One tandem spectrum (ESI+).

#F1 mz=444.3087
81.0701 (3) 83.0857 (11)(C6H11+) 89.0598 (9)(C4H9O2+) 93.0700 (10)(C7H9+) 95.0855 (3) 98.9842 (6)(H4O4P+) 101.0962 (12)(C6H13O+) 107.0855 (8)(C8H11+)
109.1012 (4) 121.0648 (9)(C8H9O+) 123.1169 (21)(C9H15+) 125.0963 (3) 133.0858 (6)(C6H13O3+) 133.1012 (9)(C10H13+) 143.0104 (7)(C2H8O5P+) 151.1118 (8)(C10H15O+)
163.0755 (3) 165.0912 (5)(C10H13O2+) 165.1273 (3) 167.0856 (100)(C13H11+) 183.1381 (6)(C11H19O2+) 199.0730 (60)(C6H16O5P+) 277.2159 (3) 284.2222 (4)
299.1620 (49)(C12H28O6P+) 315.1805 (13) 399.2508 (30)(C18H40O7P+ loss of C2H7N) 427.3056 (4)
Which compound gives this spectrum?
C20H47NO7P+; most likely C20H43O7P as [M+NH4]+. No structure assigned. This scan alone may not settle the call. Confidence 0.79. Elutes at 10.5 min.

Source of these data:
Source given for the study: environmental samples
Mass spectrometer: Q Exactive
Study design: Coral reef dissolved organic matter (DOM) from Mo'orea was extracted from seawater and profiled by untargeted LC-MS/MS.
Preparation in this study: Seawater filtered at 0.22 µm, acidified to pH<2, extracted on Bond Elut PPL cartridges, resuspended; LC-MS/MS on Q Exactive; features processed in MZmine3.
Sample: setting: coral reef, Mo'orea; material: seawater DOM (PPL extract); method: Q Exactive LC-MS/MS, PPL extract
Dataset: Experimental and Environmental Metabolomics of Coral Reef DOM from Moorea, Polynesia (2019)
